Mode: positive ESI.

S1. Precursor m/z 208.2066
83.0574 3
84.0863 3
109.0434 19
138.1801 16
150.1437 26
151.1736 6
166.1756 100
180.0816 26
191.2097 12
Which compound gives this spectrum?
Tentative composition C14H26N+. Much of the strong signal is not assigned to this ion. RT = 33.9 min

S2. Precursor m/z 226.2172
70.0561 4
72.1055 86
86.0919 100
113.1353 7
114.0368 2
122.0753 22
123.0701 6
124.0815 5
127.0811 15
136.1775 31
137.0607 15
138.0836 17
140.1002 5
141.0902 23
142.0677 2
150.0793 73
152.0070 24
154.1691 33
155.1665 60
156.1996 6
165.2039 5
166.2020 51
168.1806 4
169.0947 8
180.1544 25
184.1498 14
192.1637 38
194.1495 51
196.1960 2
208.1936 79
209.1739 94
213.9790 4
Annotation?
Tentative composition C14H28NO+. This scan alone may not settle the call. Much of the strong signal is not assigned to this ion. RT = 33.7 min

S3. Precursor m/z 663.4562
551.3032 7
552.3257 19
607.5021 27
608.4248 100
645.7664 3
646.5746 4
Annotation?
Composition C42H64O4P+; not identified further. This scan alone may not settle the call. RT = 33.8 min

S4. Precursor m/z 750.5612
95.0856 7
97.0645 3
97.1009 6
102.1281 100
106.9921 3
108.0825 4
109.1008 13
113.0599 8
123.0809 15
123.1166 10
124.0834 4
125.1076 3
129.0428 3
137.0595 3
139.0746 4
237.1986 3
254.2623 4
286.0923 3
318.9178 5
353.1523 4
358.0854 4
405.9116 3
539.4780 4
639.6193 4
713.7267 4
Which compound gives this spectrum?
Fragments with one fitting formula: 123.1166 C9H15+, 123.0809 C8H11O+, 109.1008 C8H13+, 102.1281 C6H16N+, 97.1009 C7H13+, 95.0856 C7H11+. RT = 33.8 min

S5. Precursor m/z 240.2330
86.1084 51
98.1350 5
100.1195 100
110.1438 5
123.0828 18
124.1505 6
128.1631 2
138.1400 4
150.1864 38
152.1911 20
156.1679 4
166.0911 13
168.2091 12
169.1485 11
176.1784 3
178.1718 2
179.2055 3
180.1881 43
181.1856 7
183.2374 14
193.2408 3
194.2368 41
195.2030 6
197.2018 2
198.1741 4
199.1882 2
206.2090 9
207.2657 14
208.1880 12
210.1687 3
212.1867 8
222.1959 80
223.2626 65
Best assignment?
Tentative composition C15H30NO+. Much of the strong signal is not assigned to this ion. RT = 33.6 min

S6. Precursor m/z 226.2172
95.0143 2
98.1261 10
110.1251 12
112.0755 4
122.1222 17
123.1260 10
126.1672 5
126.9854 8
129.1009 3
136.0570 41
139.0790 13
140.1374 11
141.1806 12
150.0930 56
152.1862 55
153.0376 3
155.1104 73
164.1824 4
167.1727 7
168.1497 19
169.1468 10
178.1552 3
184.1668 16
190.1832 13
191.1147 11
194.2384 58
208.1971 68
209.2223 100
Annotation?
Tentative composition C14H28NO+. This scan alone may not settle the call. Much of the strong signal is not assigned to this ion. RT = 33.9 min

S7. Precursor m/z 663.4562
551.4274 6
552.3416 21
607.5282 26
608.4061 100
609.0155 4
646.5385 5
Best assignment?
Composition C42H64O4P+; not identified further. This scan alone may not settle the call. Much of the strong signal is not assigned to this ion. RT = 33.6 min

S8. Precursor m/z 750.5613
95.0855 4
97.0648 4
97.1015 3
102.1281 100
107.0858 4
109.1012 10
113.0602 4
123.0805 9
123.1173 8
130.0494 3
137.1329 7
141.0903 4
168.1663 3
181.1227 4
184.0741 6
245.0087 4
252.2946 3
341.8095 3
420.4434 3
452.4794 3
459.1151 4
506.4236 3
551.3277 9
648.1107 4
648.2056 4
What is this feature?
Fragments with one fitting formula: 137.1329 C10H17+, 123.1173 C9H15+, 109.1012 C8H13+, 102.1281 C6H16N+. RT = 33.6 min

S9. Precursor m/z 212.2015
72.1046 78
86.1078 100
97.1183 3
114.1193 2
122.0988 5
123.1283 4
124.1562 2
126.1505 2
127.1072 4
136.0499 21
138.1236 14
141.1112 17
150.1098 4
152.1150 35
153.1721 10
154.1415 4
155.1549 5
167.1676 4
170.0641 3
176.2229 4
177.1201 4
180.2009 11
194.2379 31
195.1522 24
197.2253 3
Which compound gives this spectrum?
Tentative composition C13H26NO+. Much of the strong signal is not assigned to this ion. RT = 33.7 min

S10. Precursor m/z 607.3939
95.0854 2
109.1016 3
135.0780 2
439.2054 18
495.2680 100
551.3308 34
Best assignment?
C38H56O4P+; most likely C38H55O4P as [M+H]+. No structure assigned. RT = 33.8 min.
Candidates for C38H55O4P [M+H]+, with the chance of each: 16% CC(C)(C)c1ccc(OP(=O)(Oc2ccc(C(C)(C)C)cc2C(C)(C)C)Oc2ccc(C(C)(C)C)cc2C(C)(C)C)cc1 (in silico); 4% (2-tert-butylphenyl) bis(2,4-ditert-butylphenyl) phosphate, CC(C)(C)c1ccc(OP(=O)(Oc2ccccc2C(C)(C)C)Oc2ccc(C(C)(C)C)cc2C(C)(C)C)c(C(C)(C)C)c1; 80% something else
Assigned peaks: 439.2054 C26H32O4P+; 495.2680 C30H40O4P+; 551.3308 C34H48O4P+

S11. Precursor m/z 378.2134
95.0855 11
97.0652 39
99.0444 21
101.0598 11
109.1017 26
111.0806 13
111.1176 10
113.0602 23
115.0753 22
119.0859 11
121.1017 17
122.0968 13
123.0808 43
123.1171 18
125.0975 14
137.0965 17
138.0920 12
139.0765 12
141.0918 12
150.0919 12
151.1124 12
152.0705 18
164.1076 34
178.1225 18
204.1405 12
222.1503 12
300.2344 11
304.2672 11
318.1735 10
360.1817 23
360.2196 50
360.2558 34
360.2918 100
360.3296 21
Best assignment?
Tentative composition C17H32NO8+. The call may need more than this one scan. RT = 33.8 min.
Assigned peaks: 95.0855 C7H11+; 97.0652 C6H9O+; 99.0444 C5H7O2+; 101.0598 C5H9O2+; 109.1017 C8H13+; 111.0806 C7H11O+; 111.1176 C8H15+; 113.0602 C6H9O2+; 115.0753 C6H11O2+; 119.0859 C9H11+; 121.1017 C9H13+; 123.0808 C8H11O+; 123.1171 C9H15+; 125.0975 C8H13O+; 137.0965 C9H13O+; 139.0765 C8H11O2+; 141.0918 C8H13O2+; 150.0919 C9H12NO+; 151.1124 C10H15O+; 152.0705 C8H10NO2+; 164.1076 C10H14NO+; 178.1225 C11H16NO+

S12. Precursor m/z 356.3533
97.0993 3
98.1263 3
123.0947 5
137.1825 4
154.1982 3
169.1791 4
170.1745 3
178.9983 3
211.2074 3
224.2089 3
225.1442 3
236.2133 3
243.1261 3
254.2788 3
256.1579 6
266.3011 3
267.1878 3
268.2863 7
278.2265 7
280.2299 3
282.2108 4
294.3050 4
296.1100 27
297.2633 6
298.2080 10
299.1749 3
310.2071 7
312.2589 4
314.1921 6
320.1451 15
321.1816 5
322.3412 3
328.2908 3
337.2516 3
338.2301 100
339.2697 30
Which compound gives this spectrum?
Tentative composition C22H46NO2+. Much of the strong signal is not assigned to this ion. RT = 33.7 min

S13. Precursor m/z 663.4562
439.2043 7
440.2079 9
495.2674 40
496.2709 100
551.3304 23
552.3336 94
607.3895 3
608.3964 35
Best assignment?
[M+H]+ of C42H63O4P, probably Tris(2,4-di-tert-butylphenyl)phosphate, CC(C)(C)c1ccc(OP(=O)(Oc2ccc(C(C)(C)C)cc2C(C)(C)C)Oc2ccc(C(C)(C)C)cc2C(C)(C)C)c(C(C)(C)C)c1. RT = 33.8 min

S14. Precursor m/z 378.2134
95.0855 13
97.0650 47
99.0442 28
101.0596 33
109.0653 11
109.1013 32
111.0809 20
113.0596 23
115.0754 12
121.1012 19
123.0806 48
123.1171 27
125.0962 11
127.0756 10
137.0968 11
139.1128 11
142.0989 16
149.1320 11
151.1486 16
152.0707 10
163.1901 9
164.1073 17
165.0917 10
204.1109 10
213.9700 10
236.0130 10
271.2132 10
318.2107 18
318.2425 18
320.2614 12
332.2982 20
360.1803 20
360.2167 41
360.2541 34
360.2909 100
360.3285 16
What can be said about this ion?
Tentative composition C17H32NO8+. The call may need more than this one scan. RT = 33.7 min.
Candidates for C17H28O8 [M+NH4]+, with the chance of each: 15% C(OCC(COCC1CO1)(COCC1CO1)COCC1CO1)C1CO1; 85% something else
Assigned peaks: 95.0855 C7H11+; 97.0650 C6H9O+; 99.0442 C5H7O2+; 101.0596 C5H9O2+; 109.0653 C7H9O+; 109.1013 C8H13+; 111.0809 C7H11O+; 113.0596 C6H9O2+; 115.0754 C6H11O2+; 121.1012 C9H13+; 123.0806 C8H11O+; 123.1171 C9H15+; 125.0962 C8H13O+; 127.0756 C7H11O2+; 137.0968 C9H13O+; 139.1128 C9H15O+; 151.1486 C11H19+; 152.0707 C8H10NO2+; 164.1073 C10H14NO+; 165.0917 C10H13O2+; 360.1803 C17H28O8+•

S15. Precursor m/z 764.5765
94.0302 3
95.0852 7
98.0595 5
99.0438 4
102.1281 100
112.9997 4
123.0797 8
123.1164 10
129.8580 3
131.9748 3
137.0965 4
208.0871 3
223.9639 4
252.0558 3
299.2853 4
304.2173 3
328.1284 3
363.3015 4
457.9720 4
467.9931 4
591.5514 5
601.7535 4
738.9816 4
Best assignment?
Fragments with one fitting formula: 102.1281 C6H16N+, 95.0852 C7H11+. RT = 33.7 min

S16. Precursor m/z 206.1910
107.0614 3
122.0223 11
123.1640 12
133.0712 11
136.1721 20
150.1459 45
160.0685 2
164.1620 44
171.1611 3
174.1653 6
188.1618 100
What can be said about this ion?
Tentative composition C14H24N+. This scan alone may not settle the call. Much of the strong signal is not assigned to this ion. RT = 33.9 min

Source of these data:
Sample origin: Homo sapiens
Instrument: LTQ Orbitrap Velos
Sample: strain: HEK293T-ACE2; material: cells; treatment: mock infection; time: 24 h
Study: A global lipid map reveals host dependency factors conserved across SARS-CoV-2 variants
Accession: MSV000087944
